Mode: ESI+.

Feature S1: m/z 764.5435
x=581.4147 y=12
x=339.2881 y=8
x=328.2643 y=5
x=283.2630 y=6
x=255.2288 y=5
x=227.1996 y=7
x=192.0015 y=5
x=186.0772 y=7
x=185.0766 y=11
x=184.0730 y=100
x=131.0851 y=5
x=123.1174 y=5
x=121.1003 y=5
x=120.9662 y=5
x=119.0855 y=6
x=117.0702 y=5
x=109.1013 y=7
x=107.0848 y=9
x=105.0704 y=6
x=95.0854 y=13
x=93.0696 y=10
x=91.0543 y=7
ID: Ion formula probably C40H79NO10P+. RT = 44.4 min.
Peaks: 581.4147 = C30H62O8P+; 339.2881 = C21H39O3+; 328.2643 = C22H34NO+; 283.2630 = C18H35O2+; 227.1996 = C14H27O2+; 184.0730 = C5H15NO4P+; 131.0851 = C10H11+; 123.1174 = C9H15+; 121.1003 = C9H13+; 119.0855 = C9H11+; 117.0702 = C9H9+; 109.1013 = C8H13+; 107.0848 = C8H11+; 105.0704 = C8H9+; 95.0854 = C7H11+; 93.0696 = C7H9+; 91.0543 = C7H7+

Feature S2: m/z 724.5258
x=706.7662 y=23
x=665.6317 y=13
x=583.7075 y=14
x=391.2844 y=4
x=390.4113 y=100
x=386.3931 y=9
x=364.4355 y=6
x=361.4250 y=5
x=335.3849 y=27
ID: Composition C41H75NO7P+; not identified further. This scan alone may not settle the call. RT = 44.3 min.
Peaks: 391.2844 = C24H39O4+; 390.4113 = C27H52N+

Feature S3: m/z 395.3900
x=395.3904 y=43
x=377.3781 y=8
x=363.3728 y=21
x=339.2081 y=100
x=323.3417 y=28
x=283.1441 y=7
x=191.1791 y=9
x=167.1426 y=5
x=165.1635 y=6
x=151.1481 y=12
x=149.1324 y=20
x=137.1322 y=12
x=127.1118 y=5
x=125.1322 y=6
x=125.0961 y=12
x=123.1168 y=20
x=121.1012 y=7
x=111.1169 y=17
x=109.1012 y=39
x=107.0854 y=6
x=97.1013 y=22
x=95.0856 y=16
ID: Fragments with one fitting formula: 165.1635 C12H21+, 151.1481 C11H19+, 149.1324 C11H17+, 137.1322 C10H17+, 125.1322 C9H17+, 123.1168 C9H15+, 121.1012 C9H13+, 111.1169 C8H15+, 109.1012 C8H13+, 107.0854 C8H11+, 97.1013 C7H13+, 95.0856 C7H11+. RT = 44.1 min

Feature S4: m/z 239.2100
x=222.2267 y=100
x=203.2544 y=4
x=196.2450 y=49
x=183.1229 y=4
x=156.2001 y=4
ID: Composition C14H27N2O+; not identified further. This scan alone may not settle the call. Some main peaks are unassigned, so the spectrum may be mixed. RT = 43.9 min

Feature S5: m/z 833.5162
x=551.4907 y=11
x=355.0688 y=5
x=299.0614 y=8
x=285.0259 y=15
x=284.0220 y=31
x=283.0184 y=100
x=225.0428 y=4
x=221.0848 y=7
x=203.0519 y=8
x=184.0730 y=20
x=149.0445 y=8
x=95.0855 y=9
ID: Ion formula probably C41H79NaO13P+. RT = 44.5 min.
Peaks: 283.0184 = C6H13NaO9P+; 203.0519 = C6H12NaO6+; 184.0730 = C9H12O4+•; 149.0445 = C5H9O5+; 95.0855 = C7H11+

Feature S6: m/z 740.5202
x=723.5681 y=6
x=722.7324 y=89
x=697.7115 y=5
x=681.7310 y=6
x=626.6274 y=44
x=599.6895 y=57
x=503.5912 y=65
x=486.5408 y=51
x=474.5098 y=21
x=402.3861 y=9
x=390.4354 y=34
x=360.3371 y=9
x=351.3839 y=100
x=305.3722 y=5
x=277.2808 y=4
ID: Ion formula probably C41H75NO8P+. Some main peaks are unassigned, so the spectrum may be mixed. RT = 44.2 min

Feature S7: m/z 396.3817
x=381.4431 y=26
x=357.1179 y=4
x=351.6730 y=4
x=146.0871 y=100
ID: Ion formula probably C25H50NO2+. This scan alone may not settle the call. Some main peaks are unassigned, so the spectrum may be mixed. RT = 44.0 min

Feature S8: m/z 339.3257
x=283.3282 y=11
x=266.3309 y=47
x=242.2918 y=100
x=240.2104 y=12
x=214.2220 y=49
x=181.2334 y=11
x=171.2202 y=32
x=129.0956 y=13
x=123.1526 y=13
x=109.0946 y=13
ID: Ion formula probably C22H43O2+. Some main peaks are unassigned, so the spectrum may be mixed. RT = 43.9 min

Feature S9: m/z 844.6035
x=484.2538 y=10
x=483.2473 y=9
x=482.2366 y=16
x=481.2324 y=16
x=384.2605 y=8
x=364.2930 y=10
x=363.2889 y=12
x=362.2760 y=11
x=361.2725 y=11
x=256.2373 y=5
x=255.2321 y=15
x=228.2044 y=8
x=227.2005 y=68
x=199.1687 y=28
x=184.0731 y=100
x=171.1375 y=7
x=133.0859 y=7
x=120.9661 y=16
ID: Tentatively the lipid PS 40:2 (C46H86NO10P, [M+H]+). RT = 44.8 min.
Peaks: 363.2889 = C23H39O3+; 361.2725 = C23H37O3+; 255.2321 = C16H31O2+; 227.2005 = C14H27O2+; 199.1687 = C12H23O2+; 184.0731 = C5H15NO4P+; 171.1375 = C10H19O2+

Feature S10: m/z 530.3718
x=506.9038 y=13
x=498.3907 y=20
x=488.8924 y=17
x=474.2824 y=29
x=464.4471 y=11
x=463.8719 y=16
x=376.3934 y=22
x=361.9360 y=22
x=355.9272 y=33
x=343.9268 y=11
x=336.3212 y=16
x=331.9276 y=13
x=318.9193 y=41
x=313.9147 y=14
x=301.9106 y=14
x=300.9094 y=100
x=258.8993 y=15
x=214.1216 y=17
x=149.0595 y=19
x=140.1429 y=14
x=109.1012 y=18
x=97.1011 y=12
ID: Fragments with one fitting formula: 140.1429 C9H18N+, 109.1012 C8H13+, 97.1011 C7H13+. RT = 43.7 min

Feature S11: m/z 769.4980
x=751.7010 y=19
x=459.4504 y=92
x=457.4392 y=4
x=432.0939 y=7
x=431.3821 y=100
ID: Ion formula probably C40H75NaO10P+. Another ion of the same compound would help confirm this. RT = 44.5 min.
Peaks: 459.4504 = C30H60NaO+

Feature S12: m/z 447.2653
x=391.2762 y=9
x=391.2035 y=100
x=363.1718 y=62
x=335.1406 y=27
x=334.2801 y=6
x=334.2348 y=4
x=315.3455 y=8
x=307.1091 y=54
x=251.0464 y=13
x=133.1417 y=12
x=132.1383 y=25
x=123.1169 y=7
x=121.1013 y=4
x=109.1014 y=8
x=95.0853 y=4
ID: Likely formula C26H39O4P ([M+H]+, ion C26H40O4P+). RT = 43.5 min.
Peaks: 391.2035 = C22H32O4P+ loss of C4H8; 363.1718 = C20H28O4P+ loss of C6H12; 335.1406 = C18H24O4P+; 307.1091 = C16H20O4P+; 251.0464 = C12H12O4P+; 123.1169 = C9H15+; 121.1013 = C9H13+; 109.1014 = C8H13+; 95.0853 = C7H11+

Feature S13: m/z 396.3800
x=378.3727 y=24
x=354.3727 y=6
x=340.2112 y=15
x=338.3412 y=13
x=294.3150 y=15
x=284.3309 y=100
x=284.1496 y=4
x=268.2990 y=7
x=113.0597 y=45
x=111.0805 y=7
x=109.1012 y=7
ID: Ion formula probably C25H50NO2+. RT = 43.6 min.
Peaks: 378.3727 = C25H48NO+ loss of H2O; 354.3727 = C23H48NO+ loss of C2H2O; 338.3412 = C22H44NO+ loss of C3H6O; 294.3150 = C20H40N+; 284.3309 = C19H42N+; 268.2990 = C18H38N+; 113.0597 = C6H9O2+; 111.0805 = C7H11O+; 109.1012 = C8H13+

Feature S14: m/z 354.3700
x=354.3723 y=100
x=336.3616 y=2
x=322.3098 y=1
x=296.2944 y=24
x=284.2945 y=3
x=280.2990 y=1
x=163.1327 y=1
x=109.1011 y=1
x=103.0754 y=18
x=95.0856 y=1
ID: Ion formula probably C23H48NO+. RT = 43.7 min.
Peaks: 354.3723 = C23H48NO+ (precursor); 336.3616 = C23H46N+ loss of H2O; 296.2944 = C19H38NO+ loss of C4H10; 284.2945 = C18H38NO+ loss of C5H10; 280.2990 = C19H38N+ loss of C4H10O; 109.1011 = C8H13+; 95.0856 = C7H11+

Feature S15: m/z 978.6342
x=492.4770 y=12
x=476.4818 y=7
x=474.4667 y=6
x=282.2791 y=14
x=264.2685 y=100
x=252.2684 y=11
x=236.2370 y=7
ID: Tentatively iGb3Cer d18:1/14:0, CCCCCCCCCCCCCC=CC(O)C(COC1OC(CO)C(OC2OC(CO)C(O)C(OC3OC(CO)C(O)C(O)C3O)C2O)C(O)C1O)NC(=O)CCCCCCCCCCCCC or a related isomer (C50H93NO18, [M+H-H2O]+). RT = 44.4 min.
Peaks: 492.4770 = C32H62NO2+; 476.4818 = C32H62NO+; 474.4667 = C32H60NO+; 282.2791 = C18H36NO+; 264.2685 = C18H34N+; 252.2684 = C17H34N+; 236.2370 = C16H30N+
Ranked candidates for C50H93NO18 [M+H-H2O]+: CCCCCCCCCCCCCC=CC(O)C(COC1OC(CO)C(OC2OC(CO)C(OC3OC(CO)C(O)C(O)C3O)C(O)C2O)C(O)C1O)NC(=O)CCCCCCCCCCCCC 24%; iGb3Cer d18:1/14:0, CCCCCCCCCCCCCC=CC(O)C(COC1OC(CO)C(OC2OC(CO)C(O)C(OC3OC(CO)C(O)C(O)C3O)C2O)C(O)C1O)NC(=O)CCCCCCCCCCCCC 14%; not listed 62%

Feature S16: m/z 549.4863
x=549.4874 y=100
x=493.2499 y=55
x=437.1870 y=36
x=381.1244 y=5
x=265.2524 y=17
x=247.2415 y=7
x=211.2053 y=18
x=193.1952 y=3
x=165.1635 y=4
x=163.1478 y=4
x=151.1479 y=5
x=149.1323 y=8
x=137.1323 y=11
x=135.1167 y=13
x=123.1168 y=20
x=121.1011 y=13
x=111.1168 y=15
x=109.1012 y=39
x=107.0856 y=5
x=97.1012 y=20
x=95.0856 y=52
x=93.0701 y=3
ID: Ion formula probably C35H65O4+. RT = 44.1 min.
Peaks: 549.4874 = C35H65O4+ (precursor); 265.2524 = C18H33O+; 247.2415 = C18H31+; 211.2053 = C14H27O+; 193.1952 = C14H25+; 165.1635 = C12H21+; 163.1478 = C12H19+; 151.1479 = C11H19+; 149.1323 = C11H17+; 137.1323 = C10H17+; 135.1167 = C10H15+; 123.1168 = C9H15+; 121.1011 = C9H13+; 111.1168 = C8H15+; 109.1012 = C8H13+; 107.0856 = C8H11+; 97.1012 = C7H13+; 95.0856 = C7H11+; 93.0701 = C7H9+

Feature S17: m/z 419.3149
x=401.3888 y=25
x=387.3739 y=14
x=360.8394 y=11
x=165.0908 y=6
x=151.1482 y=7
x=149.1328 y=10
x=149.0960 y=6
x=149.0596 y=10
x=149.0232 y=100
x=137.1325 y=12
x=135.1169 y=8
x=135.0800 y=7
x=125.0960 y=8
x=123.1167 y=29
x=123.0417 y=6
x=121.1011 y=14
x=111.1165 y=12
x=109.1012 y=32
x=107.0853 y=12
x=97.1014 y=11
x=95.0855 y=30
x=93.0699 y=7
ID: Ion formula probably C26H43O4+. This scan alone may not settle the call. RT = 44.3 min.
Peaks: 165.0908 = C10H13O2+; 151.1482 = C11H19+; 149.1328 = C11H17+; 149.0960 = C10H13O+; 149.0596 = C9H9O2+; 149.0232 = C8H5O3+; 137.1325 = C10H17+; 135.1169 = C10H15+; 135.0800 = C9H11O+; 125.0960 = C8H13O+; 123.1167 = C9H15+; 121.1011 = C9H13+; 111.1165 = C8H15+; 109.1012 = C8H13+; 107.0853 = C8H11+; 97.1014 = C7H13+; 95.0855 = C7H11+; 93.0699 = C7H9+

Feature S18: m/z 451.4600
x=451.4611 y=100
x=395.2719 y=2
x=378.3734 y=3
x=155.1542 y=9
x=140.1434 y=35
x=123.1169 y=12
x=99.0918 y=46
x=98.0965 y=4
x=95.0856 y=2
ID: Ion formula probably C29H59N2O+. RT = 43.8 min.
Peaks: 451.4611 = C29H59N2O+ (precursor); 378.3734 = C25H48NO+ loss of C4H11N; 155.1542 = C9H19N2+; 140.1434 = C9H18N+; 123.1169 = C9H15+; 99.0918 = C5H11N2+; 98.0965 = C6H12N+; 95.0856 = C7H11+
Ranked candidates for C29H58N2O [M+H]+: CCCCCCCCCCCCCCCCCCCC(=O)NC1CC(C)(C)NC(C)(C)C1 (in silico) 16%; not listed 84%

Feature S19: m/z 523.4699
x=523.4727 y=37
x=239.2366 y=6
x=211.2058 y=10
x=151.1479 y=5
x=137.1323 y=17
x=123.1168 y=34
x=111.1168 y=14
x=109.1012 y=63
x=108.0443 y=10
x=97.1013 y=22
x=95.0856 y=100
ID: Ion formula probably C33H63O4+. RT = 43.4 min.
Peaks: 523.4727 = C33H63O4+ (precursor); 239.2366 = C16H31O+; 211.2058 = C14H27O+; 151.1479 = C11H19+; 137.1323 = C10H17+; 123.1168 = C9H15+; 111.1168 = C8H15+; 109.1012 = C8H13+; 97.1013 = C7H13+; 95.0856 = C7H11+

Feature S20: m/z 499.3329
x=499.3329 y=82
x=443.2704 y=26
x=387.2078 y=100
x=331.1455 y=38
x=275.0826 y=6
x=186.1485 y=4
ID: Ion formula probably C31H48O3P+. RT = 44.1 min.
Peaks: 499.3329 = C31H48O3P+ (precursor); 443.2704 = C27H40O3P+ loss of C4H8; 387.2078 = C23H32O3P+; 331.1455 = C19H24O3P+; 275.0826 = C15H16O3P+

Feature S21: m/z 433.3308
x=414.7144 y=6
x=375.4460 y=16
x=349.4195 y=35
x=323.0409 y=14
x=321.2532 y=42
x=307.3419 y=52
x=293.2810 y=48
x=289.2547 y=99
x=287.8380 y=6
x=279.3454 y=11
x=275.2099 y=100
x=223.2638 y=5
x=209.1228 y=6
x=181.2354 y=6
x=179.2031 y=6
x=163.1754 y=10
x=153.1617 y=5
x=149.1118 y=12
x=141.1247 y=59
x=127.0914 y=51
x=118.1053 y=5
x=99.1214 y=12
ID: Ion formula probably C27H45O4+. Some main peaks are unassigned, so the spectrum may be mixed. RT = 43.9 min

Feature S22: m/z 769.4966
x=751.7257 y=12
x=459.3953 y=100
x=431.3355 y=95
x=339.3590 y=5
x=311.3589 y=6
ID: Ion formula probably C40H75NaO10P+. Another ion of the same compound would help confirm this. RT = 43.4 min.
Peaks: 459.3953 = C27H56O3P+; 431.3355 = C24H47O6+

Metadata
Source: Homo sapiens
Acquired on: LTQ Orbitrap Velos
Material: primary human airway epithelial cells
Time: 24 h
Treatment: icMERS-CoV infection
Method: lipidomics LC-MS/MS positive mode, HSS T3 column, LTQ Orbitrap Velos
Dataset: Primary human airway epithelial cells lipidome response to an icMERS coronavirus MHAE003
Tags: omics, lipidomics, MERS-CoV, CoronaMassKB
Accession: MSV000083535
